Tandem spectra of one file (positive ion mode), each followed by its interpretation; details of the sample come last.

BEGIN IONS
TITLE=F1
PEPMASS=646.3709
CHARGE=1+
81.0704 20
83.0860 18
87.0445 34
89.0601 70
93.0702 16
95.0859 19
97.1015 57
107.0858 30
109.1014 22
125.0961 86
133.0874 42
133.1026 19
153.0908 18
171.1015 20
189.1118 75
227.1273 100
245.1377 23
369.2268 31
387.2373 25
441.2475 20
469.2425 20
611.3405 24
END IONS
Fragments with one fitting formula: 109.1014 C8H13+, 107.0858 C8H11+, 97.1015 C7H13+, 95.0859 C7H11+, 93.0702 C7H9+, 89.0601 C4H9O2+, 87.0445 C4H7O2+, 83.0860 C6H11+, 81.0704 C6H9+. Possible markers: 89.0601 (polyethylene glycol unit). Retention 296 s.

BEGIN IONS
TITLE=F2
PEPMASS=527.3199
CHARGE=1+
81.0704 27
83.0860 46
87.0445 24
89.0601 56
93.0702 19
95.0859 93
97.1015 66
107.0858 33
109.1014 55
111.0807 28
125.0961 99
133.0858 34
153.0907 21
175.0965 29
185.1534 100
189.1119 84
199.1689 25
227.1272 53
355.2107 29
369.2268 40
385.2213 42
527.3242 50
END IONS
Formula candidates: C28H47O9+ (score 0.80, explains 100%). The first would be C28H46O9 as [M+H]+. Assuming C28H47O9+: peaks explained: 385.2213 C20H33O7+, 369.2268 C20H33O6+, 355.2107 C19H31O6+, 227.1272 C12H19O4+, 199.1689 C12H23O2+, 189.1119 C9H17O4+, 185.1534 C11H21O2+, 175.0965 C8H15O4+, 153.0907 C9H13O2+, 111.0807 C7H11O+, 109.1014 C8H13+, 107.0858 C8H11+, 97.1015 C7H13+, 95.0859 C7H11+, 93.0702 C7H9+, 89.0601 C4H9O2+, 87.0445 C4H7O2+, 83.0860 C6H11+, 81.0704 C6H9+. Retention 296 s.

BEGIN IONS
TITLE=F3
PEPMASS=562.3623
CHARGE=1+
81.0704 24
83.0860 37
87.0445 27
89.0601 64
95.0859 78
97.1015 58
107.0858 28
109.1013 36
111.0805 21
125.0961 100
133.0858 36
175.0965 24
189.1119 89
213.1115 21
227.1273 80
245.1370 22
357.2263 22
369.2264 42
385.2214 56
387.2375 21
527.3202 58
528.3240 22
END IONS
Fragments with one fitting formula: 111.0805 C7H11O+, 109.1013 C8H13+, 107.0858 C8H11+, 97.1015 C7H13+, 95.0859 C7H11+, 89.0601 C4H9O2+, 87.0445 C4H7O2+, 83.0860 C6H11+, 81.0704 C6H9+. Possible markers: 89.0601 (polyethylene glycol unit). Retention 295 s.

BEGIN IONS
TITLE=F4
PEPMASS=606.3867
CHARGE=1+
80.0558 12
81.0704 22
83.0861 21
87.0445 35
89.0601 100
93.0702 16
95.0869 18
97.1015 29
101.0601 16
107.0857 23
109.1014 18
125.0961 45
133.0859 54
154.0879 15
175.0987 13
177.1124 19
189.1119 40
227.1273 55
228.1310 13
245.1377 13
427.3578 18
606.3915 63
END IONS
Fragments with one fitting formula: 109.1014 C8H13+, 107.0857 C8H11+, 101.0601 C5H9O2+, 97.1015 C7H13+, 93.0702 C7H9+, 89.0601 C4H9O2+, 87.0445 C4H7O2+, 83.0861 C6H11+, 81.0704 C6H9+. Possible markers: 89.0601 (polyethylene glycol unit). Retention 299 s.

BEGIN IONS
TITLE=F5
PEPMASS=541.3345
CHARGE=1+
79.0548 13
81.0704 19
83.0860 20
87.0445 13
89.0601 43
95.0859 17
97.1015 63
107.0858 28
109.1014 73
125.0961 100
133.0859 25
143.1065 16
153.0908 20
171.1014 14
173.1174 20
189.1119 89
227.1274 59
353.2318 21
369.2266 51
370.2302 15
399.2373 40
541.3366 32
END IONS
Fragments with one fitting formula: 173.1174 C9H17O3+, 109.1014 C8H13+, 107.0858 C8H11+, 97.1015 C7H13+, 95.0859 C7H11+, 89.0601 C4H9O2+, 87.0445 C4H7O2+, 83.0860 C6H11+, 81.0704 C6H9+, 79.0548 C6H7+. Possible markers: 89.0601 (polyethylene glycol unit). Formula candidates: C29H49O9+ (score 0.46, explains 97%); C27H50NaO9+ (score 0.17, explains 97%). Retention 302 s.

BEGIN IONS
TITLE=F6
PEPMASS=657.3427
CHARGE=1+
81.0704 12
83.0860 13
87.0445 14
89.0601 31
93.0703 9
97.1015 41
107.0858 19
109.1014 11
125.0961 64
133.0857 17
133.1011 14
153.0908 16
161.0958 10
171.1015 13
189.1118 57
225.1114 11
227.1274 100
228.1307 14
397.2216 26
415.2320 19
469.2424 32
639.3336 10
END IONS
Fragments with one fitting formula: 109.1014 C8H13+, 107.0858 C8H11+, 97.1015 C7H13+, 93.0703 C7H9+, 89.0601 C4H9O2+, 87.0445 C4H7O2+, 83.0860 C6H11+, 81.0704 C6H9+. Possible markers: 89.0601 (polyethylene glycol unit). Retention 299 s.

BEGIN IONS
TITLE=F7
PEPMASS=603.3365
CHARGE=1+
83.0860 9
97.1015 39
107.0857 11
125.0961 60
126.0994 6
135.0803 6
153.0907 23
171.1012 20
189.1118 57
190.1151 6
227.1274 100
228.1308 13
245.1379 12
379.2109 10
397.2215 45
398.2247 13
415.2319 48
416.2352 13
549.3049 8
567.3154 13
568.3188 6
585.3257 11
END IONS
Best ion formula, uncertain: C30H51O12+. Retention 294 s.
Peak formulas, by exact mass: 585.3257: C30H49O11+ (loss of H2O); 567.3154: C30H47O10+ (loss of 2 H2O); 549.3049: C30H45O9+ (loss of 3 H2O); 415.2319: C21H35O8+; 397.2215: C21H33O7+; 379.2109: C21H31O6+; 245.1379: C12H21O5+; 227.1274: C12H19O4+; 189.1118: C9H17O4+; 171.1012: C9H15O3+; 153.0907: C9H13O2+; 135.0803: C9H11O+; 107.0857: C8H11+; 97.1015: C7H13+; 83.0860: C6H11+

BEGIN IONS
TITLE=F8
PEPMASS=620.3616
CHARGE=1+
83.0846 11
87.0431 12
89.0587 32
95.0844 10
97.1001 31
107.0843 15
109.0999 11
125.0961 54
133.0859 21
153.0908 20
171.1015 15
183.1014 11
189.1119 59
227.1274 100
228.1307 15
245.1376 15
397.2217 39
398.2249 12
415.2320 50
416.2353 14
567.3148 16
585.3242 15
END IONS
Best ion formula, uncertain: C30H54NO12+. Retention 298 s.
Peak formulas, by exact mass: 567.3148: C30H47O10+ (loss of 2 H2O + NH3); 415.2320: C21H35O8+; 397.2217: C21H33O7+; 245.1376: C12H21O5+; 227.1274: C12H19O4+; 189.1119: C9H17O4+; 183.1014: C10H15O3+; 171.1015: C9H15O3+; 153.0908: C9H13O2+; 83.0846: C6H11+

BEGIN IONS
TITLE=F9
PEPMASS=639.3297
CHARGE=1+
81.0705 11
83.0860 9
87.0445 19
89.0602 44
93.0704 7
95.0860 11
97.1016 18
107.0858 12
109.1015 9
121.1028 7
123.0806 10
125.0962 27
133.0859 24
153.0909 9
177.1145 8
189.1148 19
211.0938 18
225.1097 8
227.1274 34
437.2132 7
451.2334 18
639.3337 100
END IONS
Fragments with one fitting formula: 123.0806 C8H11O+, 109.1015 C8H13+, 107.0858 C8H11+, 97.1016 C7H13+, 95.0860 C7H11+, 93.0704 C7H9+, 89.0602 C4H9O2+, 87.0445 C4H7O2+, 83.0860 C6H11+, 81.0705 C6H9+. Possible markers: 89.0602 (polyethylene glycol unit). Retention 300 s.

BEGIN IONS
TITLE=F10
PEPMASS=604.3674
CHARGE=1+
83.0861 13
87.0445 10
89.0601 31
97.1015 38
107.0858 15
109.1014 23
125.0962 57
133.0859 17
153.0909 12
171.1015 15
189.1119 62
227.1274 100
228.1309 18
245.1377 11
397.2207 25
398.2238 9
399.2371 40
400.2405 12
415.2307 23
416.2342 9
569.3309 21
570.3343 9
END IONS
Best ion formula, uncertain: C30H54NO11+. Retention 302 s.
Peak formulas, by exact mass: 569.3309: C30H49O10+ (loss of H2O + NH3); 399.2371: C21H35O7+; 245.1377: C12H21O5+; 227.1274: C12H19O4+; 189.1119: C9H17O4+; 171.1015: C9H15O3+; 153.0909: C9H13O2+; 109.1014: C8H13+; 107.0858: C8H11+; 97.1015: C7H13+; 89.0601: C4H9O2+; 87.0445: C4H7O2+; 83.0861: C6H11+

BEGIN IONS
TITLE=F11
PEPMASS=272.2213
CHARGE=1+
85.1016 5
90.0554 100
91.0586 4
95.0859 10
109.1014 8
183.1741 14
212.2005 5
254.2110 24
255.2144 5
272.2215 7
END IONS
Likely 3-(dodecanoylamino)propanoic acid, CCCCCCCCCCCC(=O)NCCC(=O)O or a close isomer (C15H29NO3, [M+H]+). Class: Fatty Acyls. Retention 302 s.
Chance of each structure for C15H29NO3 [M+H]+: 3-(dodecanoylamino)propanoic acid, CCCCCCCCCCCC(=O)NCCC(=O)O: 70%; N-Dodecanoyl-N-methylglycine, CCCCCCCCCCCC(=O)N(C)CC(=O)O: 3%; other: 27%
Peak formulas, by exact mass: 272.2215: precursor; 254.2110: C15H28NO2+ (loss of H2O); 212.2005: C13H26NO+ (loss of C2H4O2); 183.1741: C12H23O+ (loss of C3H7NO2); 109.1014: C8H13+; 95.0859: C7H11+; 90.0554: C3H8NO2+; 85.1016: C6H13+

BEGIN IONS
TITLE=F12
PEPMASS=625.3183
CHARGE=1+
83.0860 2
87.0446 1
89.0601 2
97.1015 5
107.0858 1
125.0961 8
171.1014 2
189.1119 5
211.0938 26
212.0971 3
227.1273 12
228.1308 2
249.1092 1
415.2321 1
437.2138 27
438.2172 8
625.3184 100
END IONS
Best ion formula, uncertain: C30H50NaO12+. Retention 295 s.
Peak formulas, by exact mass: 625.3184: precursor; 437.2138: C21H34NaO8+; 249.1092: C12H18NaO4+; 227.1273: C12H19O4+; 211.0938: C9H16NaO4+; 189.1119: C9H17O4+; 171.1014: C9H15O3+; 107.0858: C8H11+; 97.1015: C7H13+; 89.0601: C4H9O2+; 87.0446: C4H7O2+; 83.0860: C6H11+

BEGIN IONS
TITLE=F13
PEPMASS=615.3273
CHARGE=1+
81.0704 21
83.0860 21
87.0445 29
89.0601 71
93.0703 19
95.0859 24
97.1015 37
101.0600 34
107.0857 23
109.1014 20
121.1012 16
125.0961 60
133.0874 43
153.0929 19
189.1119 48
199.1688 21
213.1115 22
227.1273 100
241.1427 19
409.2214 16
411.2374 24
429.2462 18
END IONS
Fragments with one fitting formula: 121.1012 C9H13+, 109.1014 C8H13+, 107.0857 C8H11+, 101.0600 C5H9O2+, 97.1015 C7H13+, 95.0859 C7H11+, 93.0703 C7H9+, 89.0601 C4H9O2+, 87.0445 C4H7O2+, 83.0860 C6H11+, 81.0704 C6H9+. Possible markers: 89.0601 (polyethylene glycol unit). Formula candidates: C33H47N2O9+ (score 0.12, explains 86%). Retention 298 s.

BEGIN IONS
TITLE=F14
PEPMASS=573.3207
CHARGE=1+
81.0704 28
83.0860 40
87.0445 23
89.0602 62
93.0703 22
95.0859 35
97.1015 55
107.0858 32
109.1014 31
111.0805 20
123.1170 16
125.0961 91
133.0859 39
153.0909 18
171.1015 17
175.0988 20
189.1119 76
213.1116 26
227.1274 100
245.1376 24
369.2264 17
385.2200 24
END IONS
Fragments with one fitting formula: 123.1170 C9H15+, 111.0805 C7H11O+, 109.1014 C8H13+, 107.0858 C8H11+, 97.1015 C7H13+, 95.0859 C7H11+, 93.0703 C7H9+, 89.0602 C4H9O2+, 87.0445 C4H7O2+, 83.0860 C6H11+, 81.0704 C6H9+. Possible markers: 89.0602 (polyethylene glycol unit). Retention 302 s.

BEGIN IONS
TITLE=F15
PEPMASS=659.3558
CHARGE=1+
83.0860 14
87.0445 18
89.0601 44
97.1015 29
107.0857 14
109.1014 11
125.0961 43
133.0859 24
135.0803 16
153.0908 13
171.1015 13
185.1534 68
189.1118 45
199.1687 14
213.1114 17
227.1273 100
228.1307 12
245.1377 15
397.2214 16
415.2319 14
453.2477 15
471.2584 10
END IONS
Fragments with one fitting formula: 109.1014 C8H13+, 107.0857 C8H11+, 97.1015 C7H13+, 89.0601 C4H9O2+, 87.0445 C4H7O2+, 83.0860 C6H11+. Possible markers: 89.0601 (polyethylene glycol unit). Formula candidates: C40H51O8+ (score 0.15, explains 92%). Retention 294 s.

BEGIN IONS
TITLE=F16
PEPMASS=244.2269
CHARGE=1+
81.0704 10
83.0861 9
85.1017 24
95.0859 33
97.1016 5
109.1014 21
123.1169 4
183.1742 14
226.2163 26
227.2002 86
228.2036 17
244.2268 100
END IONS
[M+H]+ of C14H29NO2; a weak lead is N-(3-hydroxypropyl)undecanamide, CCCCCCCCCCC(=O)NCCCO or something close to it. Class: Organonitrogen compounds. Retention 297 s.
Chance of each structure for C14H29NO2 [M+H]+: N-lauroylethanolamine, CCCCCCCCCCCC(=O)NCCO: 30%; N-(3-hydroxypropyl)undecanamide, CCCCCCCCCCC(=O)NCCCO: 11%; 2-aminoethyl dodecanoate, CCCCCCCCCCCC(=O)OCCN: 5%; other: 54%
Peak formulas, by exact mass: 244.2268: precursor; 227.2002: C14H27O2+ (loss of NH3); 226.2163: C14H28NO+ (loss of H2O); 183.1742: C12H23O+ (loss of C2H7NO); 123.1169: C9H15+; 109.1014: C8H13+; 97.1016: C7H13+; 95.0859: C7H11+; 85.1017: C6H13+; 83.0861: C6H11+; 81.0704: C6H9+

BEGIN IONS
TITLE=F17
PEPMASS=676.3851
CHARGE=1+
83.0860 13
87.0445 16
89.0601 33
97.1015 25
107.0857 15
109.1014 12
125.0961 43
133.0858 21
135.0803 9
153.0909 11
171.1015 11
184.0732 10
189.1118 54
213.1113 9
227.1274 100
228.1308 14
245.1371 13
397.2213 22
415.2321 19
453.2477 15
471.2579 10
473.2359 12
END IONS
Fragments with one fitting formula: 109.1014 C8H13+, 107.0857 C8H11+, 97.1015 C7H13+, 89.0601 C4H9O2+, 87.0445 C4H7O2+, 83.0860 C6H11+. Possible markers: 89.0601 (polyethylene glycol unit). Retention 297 s.

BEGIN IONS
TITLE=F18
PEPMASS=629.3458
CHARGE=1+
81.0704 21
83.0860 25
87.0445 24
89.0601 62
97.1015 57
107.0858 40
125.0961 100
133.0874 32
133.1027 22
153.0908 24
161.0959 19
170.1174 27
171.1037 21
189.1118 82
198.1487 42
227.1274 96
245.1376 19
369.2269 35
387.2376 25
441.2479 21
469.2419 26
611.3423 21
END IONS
Fragments with one fitting formula: 107.0858 C8H11+, 97.1015 C7H13+, 89.0601 C4H9O2+, 87.0445 C4H7O2+, 83.0860 C6H11+, 81.0704 C6H9+. Possible markers: 89.0601 (polyethylene glycol unit). Retention 296 s.

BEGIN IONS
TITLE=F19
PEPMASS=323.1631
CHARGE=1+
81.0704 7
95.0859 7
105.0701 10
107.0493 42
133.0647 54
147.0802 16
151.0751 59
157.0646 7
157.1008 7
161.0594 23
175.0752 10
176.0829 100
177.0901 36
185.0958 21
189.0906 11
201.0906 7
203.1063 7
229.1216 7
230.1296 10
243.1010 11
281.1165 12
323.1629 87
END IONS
Mass differences fit C3H6 to 281.1165. Formula candidates: C21H23O3+ (score 0.74, explains 93%). Assuming C21H23O3+: main product ions: 281.1165 C18H17O3+, 243.1010 C15H15O3+, 229.1216 C15H17O2+, 203.1063 C13H15O2+, 201.0906 C13H13O2+, 189.0906 C12H13O2+, 185.0958 C13H13O+, 175.0752 C11H11O2+, 161.0594 C10H9O2+, 157.1008 C12H13+, 157.0646 C11H9O+, 151.0751 C9H11O2+, 147.0802 C10H11O+, 133.0647 C9H9O+, 107.0493 C7H7O+, 105.0701 C8H9+, 95.0859 C7H11+, 81.0704 C6H9+. Retention 299 s.

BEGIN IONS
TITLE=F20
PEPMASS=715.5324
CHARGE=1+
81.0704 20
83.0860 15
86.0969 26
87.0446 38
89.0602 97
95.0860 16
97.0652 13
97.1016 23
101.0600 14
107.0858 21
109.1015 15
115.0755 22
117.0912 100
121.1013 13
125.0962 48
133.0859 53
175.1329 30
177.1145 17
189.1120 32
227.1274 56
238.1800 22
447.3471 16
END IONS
Fragments with one fitting formula: 121.1013 C9H13+, 117.0912 C6H13O2+, 115.0755 C6H11O2+, 109.1015 C8H13+, 107.0858 C8H11+, 101.0600 C5H9O2+, 97.1016 C7H13+, 97.0652 C6H9O+, 95.0860 C7H11+, 89.0602 C4H9O2+, 87.0446 C4H7O2+, 86.0969 C5H12N+, 83.0860 C6H11+, 81.0704 C6H9+. Possible markers: 89.0602 (polyethylene glycol unit), 86.0969 (leucine or isoleucine immonium). Retention 301 s.

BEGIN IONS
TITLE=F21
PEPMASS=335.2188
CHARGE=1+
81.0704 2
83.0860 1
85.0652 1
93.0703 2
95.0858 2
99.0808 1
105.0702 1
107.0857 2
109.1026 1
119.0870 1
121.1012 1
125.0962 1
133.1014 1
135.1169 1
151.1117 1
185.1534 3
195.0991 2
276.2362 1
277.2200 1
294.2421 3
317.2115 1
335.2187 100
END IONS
Composition C18H32NaO4+; not identified further. Retention 296 s.
Peak formulas, by exact mass: 335.2187: precursor; 195.0991: C9H16NaO3+; 185.1534: C11H21O2+; 151.1117: C10H15O+; 135.1169: C10H15+; 121.1012: C9H13+; 107.0857: C8H11+; 105.0702: C8H9+; 99.0808: C6H11O+; 95.0858: C7H11+; 93.0703: C7H9+; 85.0652: C5H9O+; 83.0860: C6H11+; 81.0704: C6H9+

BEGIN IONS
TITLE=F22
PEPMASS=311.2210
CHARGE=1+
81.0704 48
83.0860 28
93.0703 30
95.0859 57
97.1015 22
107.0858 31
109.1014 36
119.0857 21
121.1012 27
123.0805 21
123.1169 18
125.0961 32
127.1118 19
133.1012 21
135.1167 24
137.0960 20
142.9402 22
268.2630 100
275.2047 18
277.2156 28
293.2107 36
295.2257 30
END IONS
Composition C18H31O4+; not identified further. Class: Fatty Acyls. Retention 297 s.
Peak formulas, by exact mass: 293.2107: C18H29O3+ (loss of H2O); 137.0960: C9H13O+; 135.1167: C10H15+; 127.1118: C8H15O+; 123.1169: C9H15+; 123.0805: C8H11O+; 121.1012: C9H13+; 119.0857: C9H11+; 109.1014: C8H13+; 107.0858: C8H11+; 97.1015: C7H13+; 95.0859: C7H11+; 93.0703: C7H9+; 83.0860: C6H11+; 81.0704: C6H9+

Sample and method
Source given for the study: environmental samples
Mass spectrometer: Q Exactive
Preparation in this study: Surfaces swabbed with prewashed 50% ethanol swabs; extracts analyzed by LC-MS/MS on a Q Exactive in data-dependent mode.
Material: surface swab
Setting: roommates apartment
Extract: 50% ethanol swab
Data set: MS Human Habitat Group 4
